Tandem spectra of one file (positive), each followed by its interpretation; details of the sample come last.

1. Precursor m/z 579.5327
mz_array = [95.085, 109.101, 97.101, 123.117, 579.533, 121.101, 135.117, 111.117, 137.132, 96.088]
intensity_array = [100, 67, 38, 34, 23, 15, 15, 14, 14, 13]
ion = ["C7H11+", "C8H13+", "C7H13+", "C9H15+", "C37H71O4+ (precursor)", "C9H13+", "C10H15+", "C8H15+", "C10H17+", ""]
Annotation: Ion formula probably C37H71O4+. It comes off at 73.0 min.

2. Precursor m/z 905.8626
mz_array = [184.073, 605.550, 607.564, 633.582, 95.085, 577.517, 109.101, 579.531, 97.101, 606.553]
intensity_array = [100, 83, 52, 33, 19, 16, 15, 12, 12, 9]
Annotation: Low-mass fragments fit 109.101 C8H13+, 97.101 C7H13+, 95.085 C7H11+. Formula: undetermined. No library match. It comes off at 73.0 min.

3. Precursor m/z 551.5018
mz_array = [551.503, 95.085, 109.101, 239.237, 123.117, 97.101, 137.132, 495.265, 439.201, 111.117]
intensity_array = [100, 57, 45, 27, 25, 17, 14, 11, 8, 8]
ion = ["C35H67O4+ (precursor)", "C7H11+", "C8H13+", "C16H31O+", "C9H15+", "C7H13+", "C10H17+", "", "", "C8H15+"]
Annotation: The ion is C35H67O4+. Likely class: Glycerolipids. Estimated probability 1.00. It comes off at 73.0 min.

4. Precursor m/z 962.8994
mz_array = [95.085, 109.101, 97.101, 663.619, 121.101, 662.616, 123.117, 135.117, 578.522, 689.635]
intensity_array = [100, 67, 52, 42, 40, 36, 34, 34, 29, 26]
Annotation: Ion formula probably C61H118NO6+. It comes off at 73.1 min.

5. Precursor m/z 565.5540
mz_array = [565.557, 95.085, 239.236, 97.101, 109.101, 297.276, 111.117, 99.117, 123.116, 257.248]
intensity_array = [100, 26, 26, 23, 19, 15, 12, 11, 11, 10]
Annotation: Ranked ion formulas (unconfirmed): C37H73O3+, score 0.82. The first would be C37H72O3 as [M+H]+. If C37H73O3+: assigned ions: 257.248 C16H33O2+, 239.236 C16H31O+, 123.116 C9H15+, 111.117 C8H15+, 109.101 C8H13+, 99.117 C7H15+, 97.101 C7H13+, 95.085 C7H11+. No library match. It comes off at 73.1 min.

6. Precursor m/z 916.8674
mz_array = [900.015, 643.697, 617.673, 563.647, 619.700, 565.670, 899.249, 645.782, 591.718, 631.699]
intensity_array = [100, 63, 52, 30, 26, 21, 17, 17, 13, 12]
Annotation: Ion formula probably C59H114NO5+. A better scan would help confirm this. It comes off at 73.1 min.

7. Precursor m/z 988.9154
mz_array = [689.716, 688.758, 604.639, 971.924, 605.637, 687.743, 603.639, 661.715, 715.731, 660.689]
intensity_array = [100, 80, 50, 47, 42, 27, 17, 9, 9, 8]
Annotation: The ion is C63H120NO6+. The selected precursor is its M+2 isotope peak. It comes off at 73.2 min.

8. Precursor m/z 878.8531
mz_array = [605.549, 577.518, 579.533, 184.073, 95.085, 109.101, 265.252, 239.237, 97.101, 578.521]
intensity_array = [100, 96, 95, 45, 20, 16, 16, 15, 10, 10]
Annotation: Low-mass fragments fit 109.101 C8H13+, 97.101 C7H13+, 95.085 C7H11+. Formula: undetermined. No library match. It comes off at 73.2 min.

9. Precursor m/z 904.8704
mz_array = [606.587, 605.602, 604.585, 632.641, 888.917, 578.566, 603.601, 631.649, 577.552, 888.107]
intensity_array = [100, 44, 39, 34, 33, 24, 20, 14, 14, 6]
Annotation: Ion formula probably C58H114NO5+. A better scan would help confirm this. It comes off at 73.3 min.

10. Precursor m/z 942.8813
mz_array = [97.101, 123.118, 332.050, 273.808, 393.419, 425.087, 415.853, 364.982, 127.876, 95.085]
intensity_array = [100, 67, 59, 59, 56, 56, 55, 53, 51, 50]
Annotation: Ion formula probably C61H116NO5+. A better scan would help confirm this. It comes off at 73.3 min.

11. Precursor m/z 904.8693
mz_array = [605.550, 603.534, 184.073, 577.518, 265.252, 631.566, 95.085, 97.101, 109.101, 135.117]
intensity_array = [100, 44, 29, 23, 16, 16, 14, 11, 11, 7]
ion = ["C39H73O4+", "", "C9H12O4+•", "C37H69O4+", "C18H33O+", "", "C7H11+", "C7H13+", "C8H13+", "C10H15+"]
Annotation: Ion formula probably C58H114NO5+. A better scan would help confirm this. Estimated probability 0.69. It comes off at 73.3 min.

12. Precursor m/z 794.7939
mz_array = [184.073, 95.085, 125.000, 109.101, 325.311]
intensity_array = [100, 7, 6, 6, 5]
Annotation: Low-mass fragments fit 109.101 C8H13+, 95.085 C7H11+. Formula: undetermined. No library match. It comes off at 73.5 min.

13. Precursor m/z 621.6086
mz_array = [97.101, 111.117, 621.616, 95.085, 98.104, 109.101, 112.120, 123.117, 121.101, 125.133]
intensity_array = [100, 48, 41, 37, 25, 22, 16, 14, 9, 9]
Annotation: Low-mass fragments fit 125.133 C9H17+, 123.117 C9H15+, 121.101 C9H13+, 111.117 C8H15+, 109.101 C8H13+, 97.101 C7H13+, 95.085 C7H11+. Ranked ion formulas (unconfirmed): C43H77N2+, score 0.11. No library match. It comes off at 73.5 min.

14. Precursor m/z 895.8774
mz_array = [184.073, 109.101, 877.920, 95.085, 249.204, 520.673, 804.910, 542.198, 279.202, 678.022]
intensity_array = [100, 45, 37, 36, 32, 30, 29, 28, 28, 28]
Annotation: Low-mass fragments fit 109.101 C8H13+, 95.085 C7H11+. Formula: undetermined. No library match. It comes off at 73.7 min.

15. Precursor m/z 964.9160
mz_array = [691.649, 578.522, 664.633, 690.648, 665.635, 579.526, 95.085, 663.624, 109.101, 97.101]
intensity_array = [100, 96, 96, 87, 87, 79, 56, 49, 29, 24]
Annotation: Ion formula probably C61H120NO6+. The selected precursor is its M+2 isotope peak. It comes off at 73.7 min.

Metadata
Source: Homo sapiens
MS platform: LTQ Orbitrap Velos
Treatment: mock infection
Material: Calu-3 2B4 cells
Method: lipidomics, positive mode
Time: 24 hours
Project: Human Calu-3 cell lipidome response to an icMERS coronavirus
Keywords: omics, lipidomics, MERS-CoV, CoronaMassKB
